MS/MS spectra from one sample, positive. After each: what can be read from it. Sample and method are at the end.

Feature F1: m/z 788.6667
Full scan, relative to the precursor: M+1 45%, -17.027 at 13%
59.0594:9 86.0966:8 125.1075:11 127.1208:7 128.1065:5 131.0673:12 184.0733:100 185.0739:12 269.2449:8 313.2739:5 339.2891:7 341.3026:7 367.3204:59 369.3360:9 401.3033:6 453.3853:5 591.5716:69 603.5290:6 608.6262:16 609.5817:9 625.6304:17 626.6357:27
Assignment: Small ions: 86.0966 C5H12N+, 59.0594 C2H7N2+. RT = 721 s Collision energy 20.

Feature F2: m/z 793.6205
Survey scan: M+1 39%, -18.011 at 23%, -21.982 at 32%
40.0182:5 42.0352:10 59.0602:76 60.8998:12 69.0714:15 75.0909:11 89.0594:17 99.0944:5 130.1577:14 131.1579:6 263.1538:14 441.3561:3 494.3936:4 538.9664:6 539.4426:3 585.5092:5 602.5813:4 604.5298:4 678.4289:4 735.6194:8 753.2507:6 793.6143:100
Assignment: Small ions: 130.1577 C8H20N+, 89.0594 C4H9O2+, 75.0909 C3H11N2+, 69.0714 C5H9+, 59.0602 C2H7N2+, 42.0352 C2H4N+, 40.0182 C2H2N+. Often a marker: 89.0594 (polyethylene glycol unit); isomers are possible. RT = 723 s Collision energy 20.

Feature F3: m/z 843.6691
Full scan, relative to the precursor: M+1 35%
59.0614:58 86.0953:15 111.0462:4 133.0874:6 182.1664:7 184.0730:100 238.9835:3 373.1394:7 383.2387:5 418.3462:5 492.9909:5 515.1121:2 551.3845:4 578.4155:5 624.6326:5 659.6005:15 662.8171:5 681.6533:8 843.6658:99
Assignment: A weak lead: PC 40:2, C48H92NO8P, [M+H]+. What was isolated is the M+1 isotope of that ion. (p = 0.69). RT = 724 s Collision energy 20.

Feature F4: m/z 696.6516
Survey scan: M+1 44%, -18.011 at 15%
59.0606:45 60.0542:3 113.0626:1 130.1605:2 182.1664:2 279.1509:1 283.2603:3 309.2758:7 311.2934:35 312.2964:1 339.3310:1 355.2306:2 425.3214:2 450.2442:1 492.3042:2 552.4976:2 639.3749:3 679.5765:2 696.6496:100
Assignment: Small ions: 130.1605 C8H20N+, 59.0606 C2H7N2+. RT = 724 s Collision energy 20.

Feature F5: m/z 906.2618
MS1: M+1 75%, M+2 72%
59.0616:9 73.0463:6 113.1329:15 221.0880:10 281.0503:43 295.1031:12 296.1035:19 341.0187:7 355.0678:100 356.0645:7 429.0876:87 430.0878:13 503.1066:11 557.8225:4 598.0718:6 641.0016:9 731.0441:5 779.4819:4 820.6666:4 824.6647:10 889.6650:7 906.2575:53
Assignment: Small ions: 113.1329 C8H17+, 59.0616 C2H7N2+. RT = 725 s Collision energy 20.

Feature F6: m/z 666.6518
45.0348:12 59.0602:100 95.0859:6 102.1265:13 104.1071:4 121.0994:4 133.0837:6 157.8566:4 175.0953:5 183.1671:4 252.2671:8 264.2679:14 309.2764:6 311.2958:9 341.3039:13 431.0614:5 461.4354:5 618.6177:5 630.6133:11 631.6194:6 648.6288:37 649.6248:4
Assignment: Small ions: 102.1265 C6H16N+, 95.0859 C7H11+, 59.0602 C2H7N2+, 45.0348 C2H5O+. RT = 726 s Collision energy 20.

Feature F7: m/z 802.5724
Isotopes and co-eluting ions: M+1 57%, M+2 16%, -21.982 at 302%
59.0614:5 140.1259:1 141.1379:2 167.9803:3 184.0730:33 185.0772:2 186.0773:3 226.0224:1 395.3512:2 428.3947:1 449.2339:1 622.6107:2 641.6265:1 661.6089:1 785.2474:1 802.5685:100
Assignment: Small ions: 141.1379 C8H17N2+, 59.0614 C2H7N2+. RT = 728 s Collision energy 20.

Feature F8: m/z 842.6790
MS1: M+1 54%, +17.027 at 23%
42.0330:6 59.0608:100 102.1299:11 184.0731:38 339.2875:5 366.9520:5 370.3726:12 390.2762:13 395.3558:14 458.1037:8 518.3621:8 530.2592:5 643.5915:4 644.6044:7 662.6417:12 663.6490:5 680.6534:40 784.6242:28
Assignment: Small ions: 59.0608 C2H7N2+, 42.0330 C2H4N+. RT = 728 s Collision energy 20.

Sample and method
Study organism: Mesocricetus auratus
Instrument: Agilent 6545 QTOF
Study design: Untargeted lipidomics of Syrian hamster brain across hibernation stages: torpor, arousal and euthermic control. The study uses iterative MS/MS to annotate brain lipids and re-identify a methylated lysophosphatidic acid that increases in torpor.
Sample: chromatography: Reversed phase; Agilent InfinityLab Poroshell 120 EC-C18 (100 x 3mm,2.7um); material: Brain
Project: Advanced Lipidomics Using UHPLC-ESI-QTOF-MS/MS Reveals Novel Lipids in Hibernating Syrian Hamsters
